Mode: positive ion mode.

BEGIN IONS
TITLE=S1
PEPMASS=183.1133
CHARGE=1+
56.942 6
72.937 4
81.070 2
96.081 10 C6H10N+ (C3H5NO2 lost)
97.969 3
110.060 9 C6H8NO+ (C3H7NO lost)
110.096 2
113.964 22
123.080 2
124.076 100 C7H10NO+ (C2H5NO lost)
131.974 4
138.091 11 C8H12NO+ (CH3NO lost)
140.107 3
141.958 4
159.969 4
166.086 34 C9H12NO2+ (NH3 lost)
183.113 25 C9H15N2O2+ precursor
END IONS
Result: Best ion formula, uncertain: C9H15N2O2+. This scan alone may not settle the call. Elutes at 3.6 min.

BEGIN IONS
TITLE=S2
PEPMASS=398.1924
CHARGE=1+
55.054 12 C4H7+
67.054 4 C5H7+
68.050 3 C4H6N+
70.065 19 C4H8N+
72.081 10 C4H10N+
83.060 8 C4H7N2+
83.085 4 C6H11+
84.081 5 C5H10N+
86.096 17 C5H12N+
93.045 4 C5H5N2+
95.060 9 C5H7N2+
110.071 43 C5H8N3+
115.845 3
166.995 3
216.786 3
316.165 14 C17H22N3O3+ (CH6O4 lost)
319.164 4 C17H23N2O4+ (CH5NO3 lost)
332.294 4
334.175 14 C17H24N3O4+ (CH2O2 + H2O lost)
352.186 47 C17H26N3O5+ (CH2O2 lost)
352.225 7
398.190 100 C18H28N3O7+ precursor
END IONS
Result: Best ion formula, uncertain: C18H28N3O7+. Elutes at 3.6 min.

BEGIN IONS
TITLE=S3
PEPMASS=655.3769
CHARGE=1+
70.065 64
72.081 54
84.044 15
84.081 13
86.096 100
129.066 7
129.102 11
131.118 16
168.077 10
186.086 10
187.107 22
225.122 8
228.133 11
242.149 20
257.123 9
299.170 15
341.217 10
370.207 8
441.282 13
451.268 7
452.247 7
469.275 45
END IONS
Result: By mass alone: 131.118 C6H15N2O+, 129.102 C6H13N2O+, 129.066 C5H9N2O2+, 86.096 C5H12N+, 84.081 C5H10N+, 84.044 C4H6NO+, 72.081 C4H10N+, 70.065 C4H8N+. Possible markers: 86.096 (leucine or isoleucine immonium), 70.065 (proline immonium). Elutes at 3.7 min.

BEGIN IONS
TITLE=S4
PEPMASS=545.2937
70.065 41 C4H8N+
72.081 100 C4H10N+
84.044 45 C4H6NO+
84.081 37 C5H10N+
86.096 96 C5H12N+
87.055 17 C3H7N2O+
102.055 52 C4H8NO2+
115.050 25 C4H7N2O2+
120.081 17 C8H10N+
129.102 42 C6H13N2O+
132.102 17 C6H14NO2+
136.076 29 C8H10NO+
157.097 24 C7H13N2O2+
187.071 30 C7H11N2O4+
201.087 14 C8H13N2O4+
207.113 17 C11H15N2O2+
214.118 14 C9H16N3O3+
244.093 24 C9H14N3O5+
315.130 17 C12H19N4O6+
343.161 28 C14H23N4O6+
414.197 16 C17H28N5O7+
545.289 42 C23H41N6O9+ precursor
END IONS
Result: C23H41N6O9+; most likely C23H40N6O9 as [M+H]+. No structure assigned. Elutes at 3.7 min.

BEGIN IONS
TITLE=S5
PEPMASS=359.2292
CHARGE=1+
56.050 9 C3H6N+
70.065 31 C4H8N+
71.069 8
72.081 73 C4H10N+
83.060 63 C4H7N2+
84.044 48 C4H6NO+
84.081 21 C5H10N+
86.096 100 C5H12N+
101.071 12 C4H9N2O+
129.102 10 C6H13N2O+
132.102 76 C6H14NO2+
138.091 33 C8H12NO+
155.118 16 C8H15N2O+
182.129 59 C9H16N3O+
183.113 58 C9H15N2O2+
200.139 24 C9H18N3O2+
210.123 21 C10H16N3O2+
211.108 11 C10H15N2O3+
228.134 18 C10H18N3O3+
341.218 57 C16H29N4O4+ (H2O lost)
342.201 6 C16H28N3O5+ (NH3 lost)
359.228 9 C16H31N4O5+ precursor
END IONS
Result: Tentatively Gln-Val-Leu, CC(C)CC(NC(=O)C(NC(=O)C(N)CCC(N)=O)C(C)C)C(=O)O or a related isomer (C16H30N4O5, [M+H]+). Elutes at 3.7 min.
Possible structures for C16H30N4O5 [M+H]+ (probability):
26% Gln-Val-Leu, CC(C)CC(NC(=O)C(NC(=O)C(N)CCC(N)=O)C(C)C)C(=O)O
7% Gln-Val-Ile, CCC(C)C(NC(=O)C(NC(=O)C(N)CCC(N)=O)C(C)C)C(=O)O
67% something else

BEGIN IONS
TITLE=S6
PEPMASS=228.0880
61.011 24 C2H5S+
89.042 100 C4H9S+
228.087 36 C11H18NS2+ precursor
END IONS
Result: Best ion formula, uncertain: C11H18NS2+. Elutes at 3.7 min.

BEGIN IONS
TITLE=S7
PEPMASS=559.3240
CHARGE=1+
70.065 100 C4H8N+
72.081 19 C4H10N+
84.044 4 C4H6NO+
84.081 51 C5H10N+
86.096 30 C5H12N+
125.071 4 C6H9N2O+
129.102 17 C6H13N2O+
130.065 5 C9H8N+
157.076 9 C10H9N2+
158.060 7 C10H8NO+
159.092 5 C10H11N2+
165.138 4 C10H17N2+
175.086 8 C10H11N2O+
185.071 5 C11H9N2O+
226.155 5 C11H20N3O2+
231.097 20 C9H15N2O5+
232.100 4
272.139 6 C15H18N3O2+
316.165 14 C17H22N3O3+
431.229 11 C22H31N4O5+
541.314 9 C28H41N6O5+ (H2O lost)
559.323 28 C28H43N6O6+ precursor
END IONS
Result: Best ion formula, uncertain: C28H43N6O6+. Elutes at 3.7 min.

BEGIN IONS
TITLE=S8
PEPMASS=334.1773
70.065 100 C4H8N+
72.081 9 C4H10N+
84.044 10 C4H6NO+
86.096 31 C5H12N+
118.065 5 C8H8N+
120.081 8 C8H10N+
129.102 8 C6H13N2O+
141.102 16 C7H13N2O+
144.081 5 C10H10N+
146.060 23 C9H8NO+
150.058 6
157.133 13 C8H17N2O+
159.092 5 C10H11N2+
169.097 18 C8H13N2O2+
173.128 4
174.131 4
185.128 7 C9H17N2O2+
188.070 38 C11H10NO2+
205.098 10 C11H13N2O2+
225.102 4 C14H13N2O+
263.139 25 C14H19N2O3+ (C3H5NO lost)
334.177 10 C17H24N3O4+ precursor
END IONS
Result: C17H24N3O4+; most likely C17H23N3O4 as [M+H]+. No structure assigned. Elutes at 3.8 min.

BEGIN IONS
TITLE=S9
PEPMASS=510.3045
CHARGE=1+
70.065 10 C4H8N+
72.081 5 C4H10N+
83.060 11 C4H7N2+
84.044 8 C4H6NO+
84.081 8 C5H10N+
86.096 25 C5H12N+
93.045 7 C5H5N2+
95.060 4 C5H7N2+
110.071 100 C5H8N3+
120.081 4
129.102 5 C6H13N2O+
138.066 5 C6H8N3O+
178.134 22 C10H16N3+
206.128 3
223.155 21 C11H19N4O+
242.149 7 C11H20N3O3+
251.150 28 C12H19N4O2+
260.161 4
361.197 5 C17H25N6O3+
379.208 3
492.292 3
510.302 33 C23H40N7O6+ precursor
END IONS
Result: C23H40N7O6+; most likely C23H39N7O6 as [M+H]+. No structure assigned. Elutes at 3.8 min.

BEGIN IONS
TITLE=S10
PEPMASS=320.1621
56.050 7 C3H6N+
61.011 8 C2H5S+
70.065 78 C4H8N+
72.081 40 C4H10N+
84.081 10 C5H10N+
86.096 32 C5H12N+
113.071 17 C5H9N2O+
116.071 100 C5H10NO2+
120.081 65 C8H10N+
126.022 5 C2H8NO3S+
129.102 8 C6H13N2O+
130.086 7 C6H12NO2+
143.118 36 C7H15N2O+
147.112 7 C6H15N2O2+
161.074 8 C6H13N2OS+
171.112 8 C8H15N2O2+
177.103 26 C10H13N2O+
205.097 6 C11H13N2O2+
226.144 10 C12H20NO3+ (CH6N2OS lost)
244.165 21 C11H22N3O3+ (C2H4OS lost)
274.147 7
320.159 5
END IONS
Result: Best ion formula, uncertain: C13H26N3O4S+. Elutes at 3.9 min.
Possible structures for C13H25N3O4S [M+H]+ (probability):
12% Gly-Met-Ile, CCC(C)C(NC(=O)C(CCSC)NC(=O)CN)C(=O)O
88% something else

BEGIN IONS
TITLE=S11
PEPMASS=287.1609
61.040 15
79.054 10 C6H7+
81.033 8 C5H5O+
81.070 8 C6H9+
85.040 100 C3H5N2O+
86.096 20 C5H12N+
91.023 7
95.049 6 C6H7O+
113.060 9 C6H9O2+
119.086 7 C9H11+
121.101 6 C9H13+
163.111 8 C11H15O+
173.096 7 C12H13O+
222.256 6
251.139 9 C13H19N2O3+ (2 H2O lost)
287.160 93 C13H23N2O5+ precursor
END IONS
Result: Best ion formula, uncertain: C13H23N2O5+. Elutes at 3.9 min.

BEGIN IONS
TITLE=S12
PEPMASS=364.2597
56.050 4 C3H6N+
58.065 5 C3H8N+
70.065 38 C4H8N+
72.081 7 C4H10N+
74.060 5 C3H8NO+
84.044 4 C4H6NO+
84.081 6 C5H10N+
86.096 11 C5H12N+
100.076 6 C5H10NO+
105.070 4
107.049 67 C7H7O+
116.070 14 C5H10NO2+
120.081 9 C8H10N+
132.141 3
142.122 9 C8H16NO+
149.060 16 C9H9O2+
151.942 3
166.875 3
205.100 4
206.117 100 C12H16NO2+
221.128 12 C12H17N2O2+
364.259 99 C20H34N3O3+ precursor
END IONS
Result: C20H34N3O3+; most likely C20H33N3O3 as [M+H]+. No structure assigned. Elutes at 3.9 min.
Possible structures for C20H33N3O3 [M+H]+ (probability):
17% CCCC(=O)NCCCCNCCCNC(=O)CCc1ccc(O)cc1 (in silico)
83% something else

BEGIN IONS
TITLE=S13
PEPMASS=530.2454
69.070 10 C5H9+
70.065 30 C4H8N+
72.081 14 C4H10N+
74.060 20 C3H8NO+
84.044 41 C4H6NO+
84.081 22 C5H10N+
86.096 100 C5H12N+
96.044 7 C5H6NO+
102.055 20 C4H8NO2+
120.081 16 C8H10N+
129.102 9 C6H13N2O+
130.050 13 C5H8NO3+
141.065 8 C6H9N2O2+
152.107 15 C9H14NO+
169.061 13 C7H9N2O3+
197.129 7 C10H17N2O2+
198.112 14 C10H16NO3+
215.138 8 C10H19N2O3+
243.134 11 C11H19N2O4+
466.231 7 C21H32N5O7+ (CH2O2 + H2O lost)
484.240 9 C21H34N5O8+ (CH2O2 lost)
512.233 30 C22H34N5O9+ (H2O lost)
END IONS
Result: C22H36N5O10+; most likely C22H35N5O10 as [M+H]+. No structure assigned. Elutes at 3.9 min.
Possible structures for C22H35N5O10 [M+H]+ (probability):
11% CCC(C)C1NC(=O)C(CCC(=O)O)NC(=O)C(C(C)O)NC(=O)CNC(=O)C(CCC(=O)O)NC1=O (in silico)
3% CCC(C)C1NC(=O)C(CCC(=O)O)NC(=O)C(CCC(=O)O)NC(=O)CNC(=O)C(C(C)O)NC1=O (in silico)
86% something else

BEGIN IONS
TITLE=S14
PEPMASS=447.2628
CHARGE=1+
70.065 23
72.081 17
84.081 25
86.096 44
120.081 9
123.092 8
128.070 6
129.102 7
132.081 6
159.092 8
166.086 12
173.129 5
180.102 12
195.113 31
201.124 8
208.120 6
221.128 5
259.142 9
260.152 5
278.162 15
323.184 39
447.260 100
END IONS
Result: By mass alone: 159.092 C10H11N2+, 132.081 C9H10N+, 129.102 C6H13N2O+, 123.092 C7H11N2+, 120.081 C8H10N+, 86.096 C5H12N+, 84.081 C5H10N+, 72.081 C4H10N+, 70.065 C4H8N+. Possible markers: 159.092 (tryptophan immonium), 120.081 (phenylalanine immonium), 86.096 (leucine or isoleucine immonium). Elutes at 3.9 min.

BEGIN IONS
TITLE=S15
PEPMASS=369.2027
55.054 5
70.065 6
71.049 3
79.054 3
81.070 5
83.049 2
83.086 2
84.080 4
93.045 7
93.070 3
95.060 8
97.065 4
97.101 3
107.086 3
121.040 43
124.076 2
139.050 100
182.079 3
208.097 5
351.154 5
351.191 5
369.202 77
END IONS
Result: Candidate ion formulas, none certain: C18H29N2O6+ (score 0.87, explains 96%). If right, neutral C18H28N2O6, [M+H]+. Under C18H29N2O6+: main product ions: 351.191 C18H27N2O5+, 208.097 C11H14NO3+, 139.050 C6H7N2O2+, 121.040 C6H5N2O+, 95.060 C5H7N2+, 93.045 C5H5N2+, 84.080 C5H10N+, 81.070 C6H9+, 70.065 C4H8N+, 55.054 C4H7+. Elutes at 3.9 min.

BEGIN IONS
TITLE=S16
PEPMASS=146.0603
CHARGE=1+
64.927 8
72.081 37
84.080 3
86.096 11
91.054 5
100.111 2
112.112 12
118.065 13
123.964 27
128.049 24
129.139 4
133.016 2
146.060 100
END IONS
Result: Composition C9H8NO+; not identified further. Elutes at 3.9 min.

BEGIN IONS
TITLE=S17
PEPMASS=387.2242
70.065 20 C4H8N+
72.081 15 C4H10N+
74.060 4 C3H8NO+
84.044 18 C4H6NO+
84.081 41 C5H10N+
86.096 100 C5H12N+
87.100 5
102.055 5 C4H8NO2+
129.102 42 C6H13N2O+
136.076 4
143.118 8 C7H15N2O+
157.133 4 C8H17N2O+
164.070 7 C9H10NO2+
182.081 5 C9H12NO3+
185.129 4
197.128 15 C10H17N2O2+
203.140 4
215.139 11 C10H19N2O3+
225.123 5 C11H17N2O3+
226.117 8
244.129 4
246.181 4
END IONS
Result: Best ion formula, uncertain: C17H31N4O6+. Another ion of the same compound would help confirm this. Elutes at 4.0 min.

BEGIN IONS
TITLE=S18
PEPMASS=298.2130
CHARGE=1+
55.054 5 C4H7+
69.070 5 C5H9+
76.109 2
83.060 8 C4H7N2+
90.047 2
93.045 4 C5H5N2+
95.060 13 C5H7N2+
110.071 100 C5H8N3+
112.087 4
113.842 2
120.123 2
156.077 17 C6H10N3O2+
169.011 2
182.214 2
239.070 3
252.206 19 C14H26N3O+ (CH2O2 lost)
298.212 87 C15H28N3O3+ precursor
END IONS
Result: C15H28N3O3+; most likely C15H27N3O3 as [M+H]+. No structure assigned. Class: Carboxylic acids and derivatives. Elutes at 4.0 min.

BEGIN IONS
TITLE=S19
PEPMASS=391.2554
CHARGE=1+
56.050 9 C3H6N+
58.065 5 C3H8N+
70.065 6 C4H8N+
72.081 4 C4H10N+
74.060 100 C3H8NO+
84.081 5 C5H10N+
86.060 9 C4H8NO+
86.096 27 C5H12N+
100.075 3
102.091 5 C5H12NO+
114.055 5 C5H8NO2+
132.102 12 C6H14NO2+
141.139 7 C8H17N2+
169.133 5 C9H17N2O+
187.144 7 C9H19N2O2+
215.102 28 C9H15N2O4+
215.138 5
233.149 30 C10H21N2O4+
243.135 3
282.180 8 C14H24N3O3+
310.177 6 C15H24N3O4+ (C2H11NO2 lost)
328.186 49 C15H26N3O5+ (C2H9NO lost)
END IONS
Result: Best ion formula, uncertain: C17H35N4O6+. Another ion of the same compound would help confirm this. Elutes at 4.0 min.

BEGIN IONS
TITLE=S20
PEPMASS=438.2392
70.065 8 C4H8N+
72.081 27 C4H10N+
84.081 5 C5H10N+
86.096 10 C5H12N+
91.054 4 C7H7+
110.071 4 C5H8N3+
119.049 18 C8H7O+
120.081 6 C8H10N+
147.044 100 C9H7O2+
157.075 4 C10H9N2+
203.082 8 C11H11N2O2+
203.118 7 C12H15N2O+
204.102 53 C12H14NO2+
221.129 4
251.768 4
274.190 6 C16H24N3O+
275.176 7 C16H23N2O2+
292.202 30 C16H26N3O2+
323.018 4
438.237 44 C25H32N3O4+ precursor
END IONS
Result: [M+H]+ of C25H31N3O4; best candidate, uncertain: Dicoumaroyl Spermidine, O=C(C=Cc1ccc(O)cc1)NCCCCNCCCNC(=O)C=Cc1ccc(O)cc1. Elutes at 4.1 min.
Possible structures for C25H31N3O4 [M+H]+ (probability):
52% Dicoumaroyl Spermidine, O=C(C=Cc1ccc(O)cc1)NCCCCNCCCNC(=O)C=Cc1ccc(O)cc1
9% O=C1CC(c2ccc(O)cc2)NCCCN(C(=O)C=Cc2ccc(O)cc2)CCCCN1
3% O=C1CC(c2ccc(O)cc2)NCCCCN(C(=O)C=Cc2ccc(O)cc2)CCCN1 (in silico)
36% something else

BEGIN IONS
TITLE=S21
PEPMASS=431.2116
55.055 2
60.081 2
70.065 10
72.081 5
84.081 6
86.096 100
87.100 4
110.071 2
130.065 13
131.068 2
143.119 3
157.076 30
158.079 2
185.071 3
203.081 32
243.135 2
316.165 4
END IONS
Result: Candidate ion formulas, none certain: C22H31N4O3S+ (score 0.43, explains 90%). By mass alone: 157.076 C10H9N2+, 130.065 C9H8N+, 86.096 C5H12N+, 84.081 C5H10N+, 72.081 C4H10N+, 70.065 C4H8N+. Possible markers: 86.096 (leucine or isoleucine immonium). Elutes at 4.1 min.

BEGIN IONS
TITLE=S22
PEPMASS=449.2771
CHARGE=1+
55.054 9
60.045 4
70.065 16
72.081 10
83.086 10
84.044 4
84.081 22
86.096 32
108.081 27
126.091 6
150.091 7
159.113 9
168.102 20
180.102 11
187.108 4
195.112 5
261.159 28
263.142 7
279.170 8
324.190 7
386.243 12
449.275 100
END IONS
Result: By mass alone: 168.102 C9H14NO2+, 159.113 C7H15N2O2+, 126.091 C7H12NO+, 108.081 C7H10N+, 86.096 C5H12N+, 84.081 C5H10N+, 84.044 C4H6NO+, 83.086 C6H11+, 72.081 C4H10N+, 70.065 C4H8N+, 60.045 C2H6NO+, 55.054 C4H7+. Possible markers: 86.096 (leucine or isoleucine immonium), 84.081 (lysine or pipecolate immonium), 70.065 (proline immonium). Elutes at 4.1 min.

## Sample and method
Sample origin: Mus musculus
Acquired on: Q Exactive
Study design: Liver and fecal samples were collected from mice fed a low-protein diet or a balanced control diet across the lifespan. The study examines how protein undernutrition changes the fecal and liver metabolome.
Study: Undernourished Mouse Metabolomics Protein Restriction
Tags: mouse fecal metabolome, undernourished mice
